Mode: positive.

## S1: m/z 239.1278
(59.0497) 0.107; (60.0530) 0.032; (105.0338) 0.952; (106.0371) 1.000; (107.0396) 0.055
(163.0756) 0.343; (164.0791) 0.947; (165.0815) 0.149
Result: C13H19O4+; most likely C13H18O4 as [M+H]+. No structure assigned. Some main peaks are unassigned, so the spectrum may be mixed. Elutes at 3.9 min.

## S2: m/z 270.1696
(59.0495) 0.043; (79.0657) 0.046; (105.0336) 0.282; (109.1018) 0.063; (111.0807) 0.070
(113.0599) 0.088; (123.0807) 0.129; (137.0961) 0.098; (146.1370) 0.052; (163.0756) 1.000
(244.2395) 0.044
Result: Best ion formula, uncertain: C14H24NO4+. Some main peaks are unassigned, so the spectrum may be mixed. Elutes at 3.9 min.

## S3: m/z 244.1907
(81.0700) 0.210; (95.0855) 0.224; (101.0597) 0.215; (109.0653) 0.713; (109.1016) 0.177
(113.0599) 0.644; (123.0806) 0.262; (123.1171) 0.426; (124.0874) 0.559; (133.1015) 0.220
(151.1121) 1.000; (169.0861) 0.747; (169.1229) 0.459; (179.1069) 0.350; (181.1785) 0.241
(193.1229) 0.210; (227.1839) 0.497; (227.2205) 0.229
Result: Best ion formula, uncertain: C13H26NO3+. Estimated probability 0.64. Elutes at 4.0 min.
Annotated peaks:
m/z 81.0700 C6H9+
m/z 95.0855 C7H11+
m/z 101.0597 C5H9O2+
m/z 109.0653 C7H9O+
m/z 109.1016 C8H13+
m/z 113.0599 C6H9O2+
m/z 123.0806 C8H11O+
m/z 123.1171 C9H15+
m/z 133.1015 C10H13+
m/z 151.1121 C10H15O+
m/z 169.1229 C10H17O2+

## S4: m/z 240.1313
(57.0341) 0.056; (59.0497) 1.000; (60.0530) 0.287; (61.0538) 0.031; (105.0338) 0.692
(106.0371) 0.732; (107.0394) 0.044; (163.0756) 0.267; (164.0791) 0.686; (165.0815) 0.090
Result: C13H19O4+; most likely C13H18O4 as [M+H]+. No structure assigned. What was isolated is the M+1 isotope of that ion. Estimated probability 0.92. Elutes at 4.0 min.

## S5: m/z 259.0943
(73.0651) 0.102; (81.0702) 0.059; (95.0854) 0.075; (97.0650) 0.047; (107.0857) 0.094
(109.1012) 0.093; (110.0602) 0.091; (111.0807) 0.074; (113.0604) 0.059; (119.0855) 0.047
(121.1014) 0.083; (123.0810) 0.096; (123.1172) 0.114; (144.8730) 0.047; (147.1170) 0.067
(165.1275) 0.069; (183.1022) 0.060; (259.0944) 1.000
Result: C13H16NaO4+; most likely C13H16O4 as [M+Na]+. No structure assigned. Class: Benzene and substituted derivatives. This ion alone may not settle the call. Estimated probability 0.89. Elutes at 4.2 min.
Annotated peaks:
m/z 73.0651 C4H9O+
m/z 81.0702 C6H9+
m/z 95.0854 C7H11+
m/z 97.0650 C6H9O+
m/z 107.0857 C8H11+
m/z 109.1012 C8H13+
m/z 111.0807 C7H11O+
m/z 113.0604 C6H9O2+
m/z 119.0855 C9H11+
m/z 121.1014 C9H13+
m/z 123.0810 C8H11O+
m/z 123.1172 C9H15+
m/z 147.1170 C11H15+
m/z 183.1022 C10H15O3+
m/z 259.0944 C13H16NaO4+ precursor

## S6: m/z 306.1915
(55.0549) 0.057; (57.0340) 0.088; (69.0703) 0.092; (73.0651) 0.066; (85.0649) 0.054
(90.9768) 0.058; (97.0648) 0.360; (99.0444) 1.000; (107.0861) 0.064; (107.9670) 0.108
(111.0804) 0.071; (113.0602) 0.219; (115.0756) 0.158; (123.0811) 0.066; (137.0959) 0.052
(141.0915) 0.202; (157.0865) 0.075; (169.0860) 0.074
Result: C14H28NO6+; most likely C14H24O6 as [M+NH4]+. No structure assigned. Estimated probability 0.81. Elutes at 4.3 min.
Annotated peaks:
m/z 55.0549 C4H7+
m/z 57.0340 C3H5O+
m/z 69.0703 C5H9+
m/z 73.0651 C4H9O+
m/z 85.0649 C5H9O+
m/z 97.0648 C6H9O+
m/z 99.0444 C5H7O2+
m/z 107.0861 C8H11+
m/z 111.0804 C7H11O+
m/z 113.0602 C6H9O2+
m/z 115.0756 C6H11O2+
m/z 123.0811 C8H11O+
m/z 137.0959 C9H13O+
m/z 141.0915 C8H13O2+
m/z 157.0865 C8H13O3+

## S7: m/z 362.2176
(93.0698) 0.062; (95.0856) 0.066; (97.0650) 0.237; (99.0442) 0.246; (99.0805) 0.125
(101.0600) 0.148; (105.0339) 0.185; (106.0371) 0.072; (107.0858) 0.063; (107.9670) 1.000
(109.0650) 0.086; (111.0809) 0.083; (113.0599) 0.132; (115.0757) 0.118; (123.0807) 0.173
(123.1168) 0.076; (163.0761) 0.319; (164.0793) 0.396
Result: Best ion formula, uncertain: C17H32NO7+. Estimated probability 0.59. Elutes at 4.4 min.
Annotated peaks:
m/z 93.0698 C7H9+
m/z 95.0856 C7H11+
m/z 97.0650 C6H9O+
m/z 99.0442 C5H7O2+
m/z 99.0805 C6H11O+
m/z 101.0600 C5H9O2+
m/z 105.0339 C7H5O+
m/z 107.0858 C8H11+
m/z 109.0650 C7H9O+
m/z 111.0809 C7H11O+
m/z 113.0599 C6H9O2+
m/z 115.0757 C6H11O2+
m/z 123.0807 C8H11O+
m/z 123.1168 C9H15+
m/z 163.0761 C10H11O2+

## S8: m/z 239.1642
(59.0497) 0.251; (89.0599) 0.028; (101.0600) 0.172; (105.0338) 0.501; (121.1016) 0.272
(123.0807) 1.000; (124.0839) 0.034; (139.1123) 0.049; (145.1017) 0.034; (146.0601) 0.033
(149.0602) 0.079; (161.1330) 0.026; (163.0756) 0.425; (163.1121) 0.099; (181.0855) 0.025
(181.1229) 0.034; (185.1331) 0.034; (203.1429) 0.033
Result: Best ion formula, uncertain: C14H23O3+. Estimated probability 0.59. Elutes at 4.5 min.
Annotated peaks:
m/z 59.0497 C3H7O+
m/z 101.0600 C5H9O2+
m/z 105.0338 C7H5O+
m/z 121.1016 C9H13+
m/z 123.0807 C8H11O+
m/z 139.1123 C9H15O+
m/z 163.1121 C11H15O+
Candidates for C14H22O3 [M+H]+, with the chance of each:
2-[(3S,4R)-4-methyl-2-oxo-3-(3-oxobutyl)cyclohexyl]propanal, CC(=O)CCC1C(=O)C(C(C)C=O)CCC1C, p=0.10
2,6-dimethyl-2,6-bis(2-oxopropyl)cyclohexan-1-one, CC(=O)CC1(C)CCCC(C)(CC(C)=O)C1=O, p=0.06
none of these, p=0.84

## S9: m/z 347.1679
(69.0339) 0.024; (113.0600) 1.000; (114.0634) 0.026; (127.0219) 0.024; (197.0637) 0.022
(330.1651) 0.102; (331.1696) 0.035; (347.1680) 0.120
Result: Candidate ion formulas, none certain: C20H27O3S+ 0.43. Small ions: 113.0600 C6H9O2+. Elutes at 4.5 min.

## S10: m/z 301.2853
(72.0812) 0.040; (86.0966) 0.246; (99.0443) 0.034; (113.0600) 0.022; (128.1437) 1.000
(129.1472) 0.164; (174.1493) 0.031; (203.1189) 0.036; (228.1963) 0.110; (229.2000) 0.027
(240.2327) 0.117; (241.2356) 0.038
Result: Best ion formula, uncertain: C17H37N2O2+. Estimated probability 0.75. Elutes at 4.5 min.
Annotated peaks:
m/z 72.0812 C4H10N+
m/z 86.0966 C5H12N+
m/z 128.1437 C8H18N+
m/z 228.1963 C13H26NO2+
m/z 240.2327 C15H30NO+

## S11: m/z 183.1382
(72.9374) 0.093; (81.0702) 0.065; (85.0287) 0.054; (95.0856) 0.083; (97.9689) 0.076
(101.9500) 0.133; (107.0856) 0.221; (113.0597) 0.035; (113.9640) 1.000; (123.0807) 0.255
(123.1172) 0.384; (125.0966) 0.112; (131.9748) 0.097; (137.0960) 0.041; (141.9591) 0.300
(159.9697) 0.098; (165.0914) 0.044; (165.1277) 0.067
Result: C11H19O2+; most likely C11H18O2 as [M+H]+. No structure assigned. Some main peaks are unassigned, so the spectrum may be mixed. Elutes at 4.5 min.

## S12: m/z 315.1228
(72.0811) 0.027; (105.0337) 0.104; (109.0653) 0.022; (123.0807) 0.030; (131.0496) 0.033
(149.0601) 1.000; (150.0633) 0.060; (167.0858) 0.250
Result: [M+H]+ of C18H18O5, probably Diethylene glycol dibenzoate, O=C(OCCOCCOC(=O)c1ccccc1)c1ccccc1. Estimated probability 0.82. Elutes at 4.6 min.
Annotated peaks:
m/z 105.0337 C7H5O+ benzoyl
m/z 149.0601 C9H9O2+
m/z 167.0858 C13H11+
Candidates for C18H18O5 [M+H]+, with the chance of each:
Diethylene glycol dibenzoate, O=C(OCCOCCOC(=O)c1ccccc1)c1ccccc1, p=0.82
none of these, p=0.18

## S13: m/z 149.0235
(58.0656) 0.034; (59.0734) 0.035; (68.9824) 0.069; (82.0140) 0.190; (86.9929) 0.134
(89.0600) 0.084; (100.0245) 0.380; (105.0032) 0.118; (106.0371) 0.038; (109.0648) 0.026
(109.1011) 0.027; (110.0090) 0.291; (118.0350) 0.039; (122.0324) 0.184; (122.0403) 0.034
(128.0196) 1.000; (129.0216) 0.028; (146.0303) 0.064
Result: Composition C8H5O3+; not identified further. A better scan would help confirm this. Some main peaks are unassigned, so the spectrum may be mixed. Elutes at 4.6 min.

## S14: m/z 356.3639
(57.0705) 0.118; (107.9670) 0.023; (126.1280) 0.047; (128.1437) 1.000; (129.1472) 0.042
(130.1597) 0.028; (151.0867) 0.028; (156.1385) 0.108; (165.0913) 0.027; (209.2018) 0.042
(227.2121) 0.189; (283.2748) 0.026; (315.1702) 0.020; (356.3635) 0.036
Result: Best ion formula, uncertain: C21H46N3O+. Estimated probability 0.55. Elutes at 4.9 min.
Annotated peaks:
m/z 57.0705 C4H9+
m/z 126.1280 C8H16N+
m/z 128.1437 C8H18N+
m/z 156.1385 C9H18NO+
m/z 227.2121 C13H27N2O+
m/z 356.3635 C21H46N3O+ precursor

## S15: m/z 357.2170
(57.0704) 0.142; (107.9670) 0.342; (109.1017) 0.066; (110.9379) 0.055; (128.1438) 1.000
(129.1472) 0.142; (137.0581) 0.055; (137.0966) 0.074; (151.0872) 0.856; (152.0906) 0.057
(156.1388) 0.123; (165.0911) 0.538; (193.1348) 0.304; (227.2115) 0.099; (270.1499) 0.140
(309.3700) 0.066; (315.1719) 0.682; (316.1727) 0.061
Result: Candidate ion formulas, none certain: C21H29N2O3+ 0.35. Small ions: 156.1388 C9H18NO+, 151.0872 C8H11N2O+, 137.0966 C9H13O+, 128.1438 C8H18N+, 109.1017 C8H13+, 57.0704 C4H9+. Elutes at 4.9 min.

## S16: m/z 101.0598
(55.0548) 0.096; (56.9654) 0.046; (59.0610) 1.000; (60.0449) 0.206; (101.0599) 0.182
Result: Composition C5H9O2+; not identified further. Some main peaks are unassigned, so the spectrum may be mixed. Elutes at 5.0 min.

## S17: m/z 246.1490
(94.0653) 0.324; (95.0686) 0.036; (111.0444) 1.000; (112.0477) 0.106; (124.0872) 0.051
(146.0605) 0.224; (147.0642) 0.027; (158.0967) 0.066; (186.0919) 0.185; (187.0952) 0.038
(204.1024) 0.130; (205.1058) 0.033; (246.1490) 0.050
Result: C15H20NO2+; most likely C15H19NO2 as [M+H]+. No structure assigned. Estimated probability 0.81. Elutes at 5.1 min.
Annotated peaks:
m/z 94.0653 C6H8N+
m/z 111.0444 C6H7O2+
m/z 146.0605 C9H8NO+
m/z 158.0967 C11H12N+
m/z 186.0919 C12H12NO+
m/z 204.1024 C12H14NO2+
m/z 246.1490 C15H20NO2+ precursor

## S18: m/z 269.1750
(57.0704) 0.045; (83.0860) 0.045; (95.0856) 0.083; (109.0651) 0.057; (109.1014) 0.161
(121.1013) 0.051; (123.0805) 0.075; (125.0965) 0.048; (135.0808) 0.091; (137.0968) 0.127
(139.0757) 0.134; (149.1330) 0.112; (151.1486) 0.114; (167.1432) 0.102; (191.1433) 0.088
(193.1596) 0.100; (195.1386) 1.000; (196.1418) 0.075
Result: C15H25O4+; most likely C15H24O4 as [M+H]+. No structure assigned. Estimated probability 0.89. Elutes at 5.2 min.
Annotated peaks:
m/z 57.0704 C4H9+
m/z 83.0860 C6H11+
m/z 95.0856 C7H11+
m/z 109.0651 C7H9O+
m/z 109.1014 C8H13+
m/z 121.1013 C9H13+
m/z 123.0805 C8H11O+
m/z 125.0965 C8H13O+
m/z 135.0808 C9H11O+
m/z 137.0968 C9H13O+
m/z 139.0757 C8H11O2+
m/z 149.1330 C11H17+
m/z 151.1486 C11H19+
m/z 167.1432 C11H19O+
m/z 191.1433 C13H19O+
m/z 193.1596 C13H21O+
m/z 195.1386 C12H19O2+

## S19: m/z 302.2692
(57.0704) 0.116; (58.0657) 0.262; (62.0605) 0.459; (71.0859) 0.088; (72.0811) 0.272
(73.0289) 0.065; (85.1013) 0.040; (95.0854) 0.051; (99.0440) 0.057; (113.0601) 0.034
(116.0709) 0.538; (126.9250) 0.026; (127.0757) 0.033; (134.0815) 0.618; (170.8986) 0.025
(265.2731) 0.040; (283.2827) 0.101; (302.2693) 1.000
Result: Best ion formula, uncertain: C17H36NO3+. Estimated probability 0.66. Elutes at 5.2 min.
Annotated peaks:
m/z 57.0704 C4H9+
m/z 58.0657 C3H8N+
m/z 62.0605 C2H8NO+
m/z 71.0859 C5H11+
m/z 72.0811 C4H10N+
m/z 73.0289 C3H5O2+
m/z 85.1013 C6H13+
m/z 95.0854 C7H11+
m/z 99.0440 C5H7O2+
m/z 113.0601 C6H9O2+
m/z 116.0709 C5H10NO2+
m/z 127.0757 C7H11O2+
m/z 134.0815 C5H12NO3+
m/z 302.2693 C17H36NO3+ precursor

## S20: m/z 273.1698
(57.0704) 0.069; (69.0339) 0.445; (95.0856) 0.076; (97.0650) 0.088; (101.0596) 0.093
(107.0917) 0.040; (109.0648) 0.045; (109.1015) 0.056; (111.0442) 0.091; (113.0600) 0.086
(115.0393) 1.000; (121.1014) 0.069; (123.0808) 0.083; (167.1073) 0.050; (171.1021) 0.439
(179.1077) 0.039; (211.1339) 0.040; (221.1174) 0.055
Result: Tentatively dibutyl oxolane-2,5-dicarboxylate, CCCCOC(=O)C1CCC(C(=O)OCCCC)O1 (C14H24O5, [M+H]+). Estimated probability 0.52. Elutes at 5.3 min.
Annotated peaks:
m/z 57.0704 C4H9+
m/z 69.0339 C4H5O+
m/z 95.0856 C7H11+
m/z 97.0650 C6H9O+
m/z 101.0596 C5H9O2+
m/z 109.0648 C7H9O+
m/z 109.1015 C8H13+
m/z 111.0442 C6H7O2+
m/z 113.0600 C6H9O2+
m/z 115.0393 C5H7O3+
m/z 121.1014 C9H13+
m/z 123.0808 C8H11O+
m/z 167.1073 C10H15O2+
m/z 171.1021 C9H15O3+
m/z 211.1339 C12H19O3+
m/z 221.1174 C13H17O3+
Candidates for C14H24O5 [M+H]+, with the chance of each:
dibutyl oxolane-2,5-dicarboxylate, CCCCOC(=O)C1CCC(C(=O)OCCCC)O1, p=0.52
bis(2-methylpropyl) oxolane-2,5-dicarboxylate, CC(C)COC(=O)C1CCC(C(=O)OCC(C)C)O1, p=0.06
none of these, p=0.42

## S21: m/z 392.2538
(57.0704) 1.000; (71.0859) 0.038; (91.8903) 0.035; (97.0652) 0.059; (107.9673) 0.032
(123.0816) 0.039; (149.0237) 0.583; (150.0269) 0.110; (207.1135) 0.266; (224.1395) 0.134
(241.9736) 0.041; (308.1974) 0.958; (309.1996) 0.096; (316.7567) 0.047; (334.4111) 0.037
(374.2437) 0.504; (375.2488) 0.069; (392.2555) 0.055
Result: C21H34N3O4+; most likely C21H33N3O4 as [M+H]+. No structure assigned. Estimated probability 0.85. Elutes at 5.4 min.
Annotated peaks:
m/z 57.0704 C4H9+
m/z 97.0652 C6H9O+
m/z 149.0237 C8H5O3+
m/z 207.1135 C11H15N2O2+
m/z 224.1395 C11H18N3O2+
m/z 308.1974 C16H26N3O3+
m/z 374.2437 C21H32N3O3+
m/z 392.2555 C21H34N3O4+ precursor
Candidates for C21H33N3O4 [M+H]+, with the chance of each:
CC(C)(C)C(=O)Nc1cc(NC(=O)C(C)(C)C)c(O)c(NC(=O)C(C)(C)C)c1 (in silico), p=0.19
none of these, p=0.81

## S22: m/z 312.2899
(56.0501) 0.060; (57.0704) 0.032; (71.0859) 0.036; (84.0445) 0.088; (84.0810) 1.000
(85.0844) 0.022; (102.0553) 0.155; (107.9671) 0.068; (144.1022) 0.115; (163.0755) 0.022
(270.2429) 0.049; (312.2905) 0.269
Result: C19H38NO2+; most likely C19H37NO2 as [M+H]+. No structure assigned. Estimated probability 0.89. Elutes at 5.4 min.
Annotated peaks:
m/z 56.0501 C3H6N+
m/z 84.0445 C4H6NO+
m/z 84.0810 C5H10N+
m/z 102.0553 C4H8NO2+
m/z 144.1022 C7H14NO2+
m/z 270.2429 C16H32NO2+
m/z 312.2905 C19H38NO2+ precursor
Candidates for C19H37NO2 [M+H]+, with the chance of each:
CCCCCCCCCCCCOC(=O)CCN1CCCC1 (in silico), p=0.13
none of these, p=0.87

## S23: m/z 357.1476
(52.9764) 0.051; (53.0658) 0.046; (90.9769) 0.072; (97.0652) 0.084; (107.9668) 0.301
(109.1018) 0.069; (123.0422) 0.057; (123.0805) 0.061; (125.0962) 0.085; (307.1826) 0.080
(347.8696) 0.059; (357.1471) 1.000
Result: Small ions: 125.0962 C8H13O+, 123.0805 C8H11O+, 109.1018 C8H13+, 97.0652 C6H9O+. Elutes at 5.8 min.

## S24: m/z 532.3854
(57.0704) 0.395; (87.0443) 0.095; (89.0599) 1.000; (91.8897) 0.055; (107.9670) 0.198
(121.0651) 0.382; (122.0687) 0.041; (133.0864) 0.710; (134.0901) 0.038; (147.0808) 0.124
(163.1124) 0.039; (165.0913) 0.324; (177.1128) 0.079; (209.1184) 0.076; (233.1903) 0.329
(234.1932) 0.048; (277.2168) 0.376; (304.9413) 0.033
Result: [M+NH4]+ of C28H50O8, probably CC(C)(C)CC(C)(C)c1ccc(OCCOCCOCCOCCOCCOCCOCCO)cc1. Class: Benzene and substituted derivatives. Estimated probability 0.78. Elutes at 5.9 min.
Annotated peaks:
m/z 57.0704 C4H9+
m/z 87.0443 C4H7O2+
m/z 121.0651 C8H9O+
m/z 147.0808 C10H11O+
m/z 165.0913 C10H13O2+
m/z 209.1184 C12H17O3+
m/z 233.1903 C16H25O+
m/z 277.2168 C18H29O2+
Candidates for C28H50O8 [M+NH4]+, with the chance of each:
CC(C)(C)CC(C)(C)c1ccc(OCCOCCOCCOCCOCCOCCOCCO)cc1, p=0.78
none of these, p=0.22

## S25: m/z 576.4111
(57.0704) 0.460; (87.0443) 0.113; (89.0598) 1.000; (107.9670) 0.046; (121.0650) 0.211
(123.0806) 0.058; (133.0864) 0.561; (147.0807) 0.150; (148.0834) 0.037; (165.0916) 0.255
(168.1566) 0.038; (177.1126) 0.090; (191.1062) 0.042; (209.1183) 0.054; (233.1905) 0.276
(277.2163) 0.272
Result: Tentatively Anapoe-X-114, CC(C)(C)CC(C)(C)c1ccc(OCCOCCOCCOCCOCCOCCOCCOCCO)cc1 (C30H54O9, [M+NH4]+). Estimated probability 0.52. Elutes at 5.9 min.
Annotated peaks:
m/z 57.0704 C4H9+
m/z 87.0443 C4H7O2+
m/z 89.0598 C4H9O2+
m/z 121.0650 C8H9O+
m/z 123.0806 C8H11O+
m/z 133.0864 C6H13O3+
m/z 147.0807 C10H11O+
m/z 165.0916 C10H13O2+
m/z 177.1126 C8H17O4+
m/z 191.1062 C12H15O2+
m/z 209.1183 C12H17O3+
m/z 233.1905 C16H25O+
m/z 277.2163 C18H29O2+
Candidates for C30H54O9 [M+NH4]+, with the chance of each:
Anapoe-X-114, CC(C)(C)CC(C)(C)c1ccc(OCCOCCOCCOCCOCCOCCOCCOCCO)cc1, p=0.52
CCCCCCCCc1ccc(OCCOCCOCCOCCOCCOCCOCCOCCO)cc1, p=0.11
none of these, p=0.37

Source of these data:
Source: Homo sapiens
Mass spectrometer: Q Exactive
Study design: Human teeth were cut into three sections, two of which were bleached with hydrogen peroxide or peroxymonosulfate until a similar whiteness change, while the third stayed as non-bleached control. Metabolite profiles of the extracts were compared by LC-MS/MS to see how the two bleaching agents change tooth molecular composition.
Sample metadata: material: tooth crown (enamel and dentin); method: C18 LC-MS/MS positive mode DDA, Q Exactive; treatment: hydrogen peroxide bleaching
Project: phase 3 300 human teeth samples
